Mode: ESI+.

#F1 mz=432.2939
60.0448 7 C2H6NO+
83.0856 3
87.0441 10 C4H7O2+
98.0599 3
100.0757 2
107.0855 2
120.0655 6 C4H10NO3+
128.0705 33 C6H10NO2+
146.0811 100 C6H12NO3+
211.1325 3
246.1699 29 C12H24NO4+
266.1021 3
414.2298 3
432.2878 17
Assignment: Ion formula probably C22H42NO7+. A better scan would help confirm this. Estimated probability 0.71. tR 235 s.

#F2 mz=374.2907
58.0656 21 C3H8N+
70.0655 9 C4H8N+
76.0759 28 C3H10NO+
88.0757 100 C4H10NO+
117.0480 6
118.0321 11
120.0275 6
135.0586 22
137.0543 17
188.1644 32 C10H22NO2+
210.0220 6
212.0181 6
256.0262 5
374.2896 9 C20H40NO5+ (precursor)
Assignment: Likely formula C20H39NO5 ([M+H]+, ion C20H40NO5+). A better scan would help confirm this. Estimated probability 0.74. tR 240 s.

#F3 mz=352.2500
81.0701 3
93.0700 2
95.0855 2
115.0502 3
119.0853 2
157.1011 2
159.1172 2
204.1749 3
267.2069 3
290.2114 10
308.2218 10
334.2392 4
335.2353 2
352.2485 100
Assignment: Mass differences fit H2O to 334.2392. By mass alone: 159.1172 C12H15+, 119.0853 C9H11+, 115.0502 C4H7N2O2+, 95.0855 C7H11+, 93.0700 C7H9+, 81.0701 C6H9+. tR 237 s.

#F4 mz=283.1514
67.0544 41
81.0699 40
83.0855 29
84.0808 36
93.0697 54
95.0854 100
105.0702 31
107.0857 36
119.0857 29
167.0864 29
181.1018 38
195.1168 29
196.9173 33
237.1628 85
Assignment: By mass alone: 119.0857 C9H11+, 107.0857 C8H11+, 105.0702 C8H9+, 95.0854 C7H11+, 93.0697 C7H9+, 84.0808 C5H10N+, 83.0855 C6H11+, 81.0699 C6H9+, 67.0544 C5H7+. Possible markers: 84.0808 (lysine or pipecolate immonium). tR 239 s.

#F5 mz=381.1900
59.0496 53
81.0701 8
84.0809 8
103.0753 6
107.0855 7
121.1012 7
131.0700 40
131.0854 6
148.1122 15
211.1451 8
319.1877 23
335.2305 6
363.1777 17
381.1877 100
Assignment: By mass alone: 148.1122 C10H14N+, 131.0854 C10H11+, 131.0700 C6H11O3+, 121.1012 C9H13+, 107.0855 C8H11+, 103.0753 C5H11O2+, 84.0809 C5H10N+, 81.0701 C6H9+, 59.0496 C3H7O+. tR 237 s.

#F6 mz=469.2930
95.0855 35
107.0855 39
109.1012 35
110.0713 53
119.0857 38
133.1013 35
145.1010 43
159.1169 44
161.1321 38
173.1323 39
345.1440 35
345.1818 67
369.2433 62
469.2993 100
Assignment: By mass alone: 173.1323 C13H17+, 161.1321 C12H17+, 159.1169 C12H15+, 145.1010 C11H13+, 133.1013 C10H13+, 119.0857 C9H11+, 110.0713 C5H8N3+, 109.1012 C8H13+, 107.0855 C8H11+, 95.0855 C7H11+. Possible markers: 110.0713 (histidine immonium). tR 236 s.

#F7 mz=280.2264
55.0548 3 C4H7+
67.0546 6 C5H7+
79.0544 1 C6H7+
81.0701 6 C6H9+
95.0855 9 C7H11+
109.1013 4 C8H13+
123.0805 1 C8H11O+
167.0939 4 C9H13NO2+•
178.1227 2 C11H16NO+
180.1383 8 C11H18NO+
218.1902 1 C15H24N+
234.1852 3 C15H24NO+
236.2006 3 C15H26NO+
280.2269 100 C17H30NO2+ (precursor)
Assignment: Ion formula probably C17H30NO2+. A better scan would help confirm this. Estimated probability 0.81. tR 238 s.

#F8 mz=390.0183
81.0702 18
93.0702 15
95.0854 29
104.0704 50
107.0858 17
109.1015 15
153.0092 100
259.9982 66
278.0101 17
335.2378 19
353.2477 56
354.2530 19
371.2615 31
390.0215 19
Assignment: Likely formula C14H13N3O5S2 ([M+Na]+, ion C14H13N3NaO5S2+). tR 237 s.

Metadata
Sample origin: Mus musculus
MS platform: Q Exactive
Strain: C57BL/6N
Material: stool
Extract: methanol-water (1:1)
Treatment: BBS (control)
Method: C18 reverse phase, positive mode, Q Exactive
Time: surgery
Sleep: ad libitum
Latitude and longitude as deposited: 42.06 N, 87.67 W
Data set: ONR Primary - Stool
